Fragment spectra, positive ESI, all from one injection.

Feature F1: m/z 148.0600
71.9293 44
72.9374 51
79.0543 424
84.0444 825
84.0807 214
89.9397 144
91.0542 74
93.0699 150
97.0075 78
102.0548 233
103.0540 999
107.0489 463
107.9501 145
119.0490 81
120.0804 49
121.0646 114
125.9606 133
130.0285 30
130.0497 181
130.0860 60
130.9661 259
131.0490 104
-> Losses from the precursor: H2O to 130.0497, CH2O2 to 102.0548, CH2O2 + H2O to 84.0444. Composition C5H10NO4+; not identified further. Some main peaks are unassigned, so the spectrum may be mixed. tR 29 s.

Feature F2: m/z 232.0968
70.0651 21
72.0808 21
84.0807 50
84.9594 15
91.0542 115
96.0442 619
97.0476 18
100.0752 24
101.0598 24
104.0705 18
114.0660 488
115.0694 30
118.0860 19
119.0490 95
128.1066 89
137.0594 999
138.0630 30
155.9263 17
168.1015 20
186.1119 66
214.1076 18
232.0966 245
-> Main product ions: 137.0594 C8H9O2+, 96.0442 C5H6NO+. Best ion formula, uncertain: C13H14NO3+. Confidence 0.58. tR 28 s.
Chance of each structure for C13H14NO3 [M]+: Oc1ccc[n+](CCc2ccc(O)c(O)c2)c1 (in silico): 18%; something else: 82%

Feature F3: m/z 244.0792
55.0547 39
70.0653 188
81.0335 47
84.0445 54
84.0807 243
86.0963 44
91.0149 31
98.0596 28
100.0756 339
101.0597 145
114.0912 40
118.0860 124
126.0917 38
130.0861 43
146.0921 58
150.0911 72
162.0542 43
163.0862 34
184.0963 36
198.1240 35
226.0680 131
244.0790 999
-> Losses from the precursor: H2O to 226.0680. Ion C8H15NNaO6+, likely [M+Na]+ of C8H15NO6; structure open. This scan alone may not settle the call. Confidence 0.71. tR 28 s.
Chance of each structure for C8H15NO6 [M+Na]+: N-Acetyl-D-Mannosamine, CC(=O)NC(C=O)C(O)C(O)C(O)CO: 9%; N-acetylglucosamine, CC(=O)NC1C(O)OC(CO)C(O)C1O: 4%; something else: 87%

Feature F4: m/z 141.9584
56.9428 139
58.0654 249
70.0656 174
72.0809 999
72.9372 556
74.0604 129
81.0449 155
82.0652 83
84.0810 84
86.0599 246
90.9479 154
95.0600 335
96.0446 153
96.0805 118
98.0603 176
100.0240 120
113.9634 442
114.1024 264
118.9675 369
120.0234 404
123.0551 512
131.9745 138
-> Reads as iron adduct ion (FeC3H4NO2+). This scan alone may not settle the call. Confidence 0.94. tR 25 s.

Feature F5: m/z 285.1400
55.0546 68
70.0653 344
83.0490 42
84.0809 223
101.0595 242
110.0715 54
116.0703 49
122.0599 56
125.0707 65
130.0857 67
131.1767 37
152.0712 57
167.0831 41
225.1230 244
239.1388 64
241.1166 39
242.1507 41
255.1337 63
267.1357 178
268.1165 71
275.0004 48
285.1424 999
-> By mass alone: 116.0703 C5H10NO2+, 101.0595 C5H9O2+, 84.0809 C5H10N+, 83.0490 C5H7O+, 70.0653 C4H8N+, 55.0546 C4H7+. Commonly read as 84.0809 (lysine or pipecolate immonium), 70.0653 (proline immonium), though other structures fit. No formula scored well. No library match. tR 25 s.

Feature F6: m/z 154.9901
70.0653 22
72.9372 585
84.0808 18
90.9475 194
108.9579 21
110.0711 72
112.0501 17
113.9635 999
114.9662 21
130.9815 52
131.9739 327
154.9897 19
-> Likely inorganic or metal-containing ion. Confidence 0.80. tR 30 s.

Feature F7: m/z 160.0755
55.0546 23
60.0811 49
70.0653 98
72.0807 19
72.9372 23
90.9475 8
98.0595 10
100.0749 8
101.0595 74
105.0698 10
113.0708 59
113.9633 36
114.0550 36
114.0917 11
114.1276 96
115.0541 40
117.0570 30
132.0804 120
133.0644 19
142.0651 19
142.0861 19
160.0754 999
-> Losses from the precursor: H2O to 142.0651, HCN to 133.0644, CO to 132.0804, CH3NO to 115.0541. Ion C10H10NO+, likely [M+H]+ of C10H9NO; structure open. tR 27 s.

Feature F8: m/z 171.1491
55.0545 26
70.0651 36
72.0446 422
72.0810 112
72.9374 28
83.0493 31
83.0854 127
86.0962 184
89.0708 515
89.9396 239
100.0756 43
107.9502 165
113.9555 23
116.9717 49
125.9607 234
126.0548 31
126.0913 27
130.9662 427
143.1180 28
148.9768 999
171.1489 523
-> Best ion formula, uncertain: C9H19N2O+. Some main peaks are unassigned, so the spectrum may be mixed. tR 33 s.

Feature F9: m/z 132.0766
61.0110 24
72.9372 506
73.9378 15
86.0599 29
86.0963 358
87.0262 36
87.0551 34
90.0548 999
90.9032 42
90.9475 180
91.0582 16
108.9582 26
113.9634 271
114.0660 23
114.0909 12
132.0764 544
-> [M+H]+ of C4H9N3O2, probably Creatine, CN(CC(=O)O)C(=N)N. tR 28 s.

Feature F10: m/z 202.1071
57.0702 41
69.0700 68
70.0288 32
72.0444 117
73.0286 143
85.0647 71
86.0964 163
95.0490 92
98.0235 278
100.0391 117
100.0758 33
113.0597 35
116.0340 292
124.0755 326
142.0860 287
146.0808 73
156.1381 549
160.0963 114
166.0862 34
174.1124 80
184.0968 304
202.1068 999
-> Losses from the precursor: H2O to 184.0968, CO to 174.1124, C2H2O to 160.0963, C2H4O2 to 142.0860. Peaks explained: 184.0968 C9H14NO3+, 142.0860 C7H12NO2+, 124.0755 C7H10NO+, 116.0340 C4H6NO3+. Composition C9H16NO4+; not identified further. Class: Organooxygen compounds. Confidence 1.00. tR 33 s.

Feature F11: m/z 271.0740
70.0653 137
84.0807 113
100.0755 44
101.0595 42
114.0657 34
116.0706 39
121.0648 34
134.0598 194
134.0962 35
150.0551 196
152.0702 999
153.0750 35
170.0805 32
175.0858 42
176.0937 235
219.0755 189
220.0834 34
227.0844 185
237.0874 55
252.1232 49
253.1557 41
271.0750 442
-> Losses from the precursor: CO2 to 227.0844. Best ion formula, uncertain: C11H15N2O4S+. Confidence 0.72. tR 26 s.
Chance of each structure for C11H14N2O4S [M+H]+: Cc1ncc(CO)c(C2NC(C(=O)O)CS2)c1O: 33%; something else: 67%

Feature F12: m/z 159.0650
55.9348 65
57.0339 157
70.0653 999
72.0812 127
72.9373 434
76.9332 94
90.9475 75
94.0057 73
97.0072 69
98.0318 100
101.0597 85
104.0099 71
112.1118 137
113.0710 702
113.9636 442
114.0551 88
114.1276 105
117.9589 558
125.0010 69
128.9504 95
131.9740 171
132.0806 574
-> By mass alone: 114.0551 C5H8NO2+, 113.0710 C5H9N2O+, 101.0597 C5H9O2+, 57.0339 C3H5O+. No formula scored well. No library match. tR 31 s.

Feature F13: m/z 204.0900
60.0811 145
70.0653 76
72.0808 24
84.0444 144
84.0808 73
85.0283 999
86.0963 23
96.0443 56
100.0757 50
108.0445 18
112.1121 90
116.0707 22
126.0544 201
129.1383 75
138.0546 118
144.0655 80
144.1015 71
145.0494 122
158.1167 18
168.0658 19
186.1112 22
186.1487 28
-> By mass alone: 138.0546 C7H8NO2+, 112.1121 C7H14N+, 100.0757 C5H10NO+, 96.0443 C5H6NO+, 84.0808 C5H10N+, 84.0444 C4H6NO+, 70.0653 C4H8N+, 60.0811 C3H10N+. No formula scored well. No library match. tR 27 s.

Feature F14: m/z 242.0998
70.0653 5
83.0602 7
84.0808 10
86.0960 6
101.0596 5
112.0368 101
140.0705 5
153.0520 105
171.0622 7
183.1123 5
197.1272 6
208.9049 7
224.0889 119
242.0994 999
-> Losses from the precursor: H2O to 224.0889. [M+Na]+ of C9H17NO5, probably pantothenic acid, CC(C)(CO)C(O)C(=O)NCCC(=O)O. Confidence 0.84. tR 32 s.
Chance of each structure for C9H17NO5 [M+Na]+: pantothenic acid, CC(C)(CO)C(O)C(=O)NCCC(=O)O: 84%; something else: 16%

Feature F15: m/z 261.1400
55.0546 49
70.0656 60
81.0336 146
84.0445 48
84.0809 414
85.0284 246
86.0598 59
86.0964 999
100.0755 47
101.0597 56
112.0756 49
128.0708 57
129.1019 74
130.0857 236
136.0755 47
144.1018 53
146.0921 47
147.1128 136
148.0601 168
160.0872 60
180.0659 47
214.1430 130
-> By mass alone: 128.0708 C6H10NO2+, 84.0809 C5H10N+, 70.0656 C4H8N+. Commonly read as 84.0809 (lysine or pipecolate immonium), though other structures fit. No formula scored well. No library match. tR 26 s.

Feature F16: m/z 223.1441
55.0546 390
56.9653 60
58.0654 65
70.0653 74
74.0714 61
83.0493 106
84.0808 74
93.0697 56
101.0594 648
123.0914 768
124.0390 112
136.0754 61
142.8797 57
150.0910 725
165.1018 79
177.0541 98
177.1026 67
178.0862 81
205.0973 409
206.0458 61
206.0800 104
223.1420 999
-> Losses from the precursor: C2H7N to 178.0862. By mass alone: 165.1018 C9H13N2O+, 150.0910 C9H12NO+, 124.0390 C6H6NO2+, 123.0914 C7H11N2+, 101.0594 C5H9O2+, 83.0493 C5H7O+, 70.0653 C4H8N+, 55.0546 C4H7+. Candidate ion formulas, none certain: C12H19N2O2+ 0.35. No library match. tR 28 s.

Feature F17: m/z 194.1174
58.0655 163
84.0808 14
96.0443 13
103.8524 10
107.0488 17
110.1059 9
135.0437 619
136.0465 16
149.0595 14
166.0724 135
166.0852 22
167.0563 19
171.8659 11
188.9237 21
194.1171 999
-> Losses from the precursor: C3H9N to 135.0437. [M]+ of C11H16NO2; best candidate, uncertain: (4-carboxyphenyl)methyl-trimethylazanium, C[N+](C)(C)Cc1ccc(C(=O)O)cc1. Confidence 0.56. tR 30 s.
Chance of each structure for C11H16NO2 [M]+: (4-carboxyphenyl)methyl-trimethylazanium, C[N+](C)(C)Cc1ccc(C(=O)O)cc1: 56%; (3-carboxyphenyl)methyl-trimethylazanium, C[N+](C)(C)Cc1cccc(C(=O)O)c1: 6%; something else: 38%

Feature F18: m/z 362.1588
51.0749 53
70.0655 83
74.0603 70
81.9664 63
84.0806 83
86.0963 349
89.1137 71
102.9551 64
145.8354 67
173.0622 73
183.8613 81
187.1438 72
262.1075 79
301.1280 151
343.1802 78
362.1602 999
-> By mass alone: 86.0963 C5H12N+, 84.0806 C5H10N+, 74.0603 C3H8NO+, 70.0655 C4H8N+. Commonly read as 86.0963 (leucine or isoleucine immonium), 84.0806 (lysine or pipecolate immonium), 70.0655 (proline immonium), though other structures fit. No formula scored well. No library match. tR 31 s.

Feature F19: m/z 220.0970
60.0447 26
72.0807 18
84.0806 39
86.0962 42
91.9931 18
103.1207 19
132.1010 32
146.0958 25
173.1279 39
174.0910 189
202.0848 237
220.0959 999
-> Losses from the precursor: CH2O2 to 174.0910, C2H2O3 to 146.0958. Fragment formulas: 174.0910 C11H12NO+, 146.0958 C10H12N+, 84.0806 C5H10N+, 72.0807 C4H10N+, 60.0447 C2H6NO+. Best ion formula, uncertain: C12H14NO3+. tR 30 s.

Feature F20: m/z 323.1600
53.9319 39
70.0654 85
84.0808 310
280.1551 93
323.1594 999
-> Losses from the precursor: HNCO to 280.1551. Best ion formula, uncertain: C16H23N2O5+. This ion alone may not settle the call. Confidence 0.54. tR 31 s.

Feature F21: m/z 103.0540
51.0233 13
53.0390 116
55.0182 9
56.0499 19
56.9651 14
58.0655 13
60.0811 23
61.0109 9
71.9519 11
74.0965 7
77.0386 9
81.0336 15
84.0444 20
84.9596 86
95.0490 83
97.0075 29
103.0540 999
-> Composition C8H7+; not identified further. This scan alone may not settle the call. tR 30 s.

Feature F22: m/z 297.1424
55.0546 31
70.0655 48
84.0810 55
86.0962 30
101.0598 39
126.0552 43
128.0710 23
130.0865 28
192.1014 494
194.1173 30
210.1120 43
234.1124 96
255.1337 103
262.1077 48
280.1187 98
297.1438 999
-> Ion C14H21N2O5+, likely [M+H]+ of C14H20N2O5; structure open. Class: Carboxylic acids and derivatives. This scan alone may not settle the call. Confidence 0.83. tR 32 s.
Chance of each structure for C14H20N2O5 [M+H]+: CC(=O)NC(CCCCn1cc(O)c(=O)cc1C)C(=O)O (in silico): 6%; CC(=O)NC(CCCCn1ccc(=O)c(O)c1C)C(=O)O (in silico): 4%; CC(=O)NC(CCCCNCC(=O)c1ccco1)C(=O)O (in silico): 3%; something else: 87%

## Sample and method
Species: Rattus
Acquired on: Q Exactive
Preparation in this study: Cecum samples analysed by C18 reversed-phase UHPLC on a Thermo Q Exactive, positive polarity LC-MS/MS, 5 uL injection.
Material: cecum
Method: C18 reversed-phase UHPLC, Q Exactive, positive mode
Study: SEED - Rat Cecum
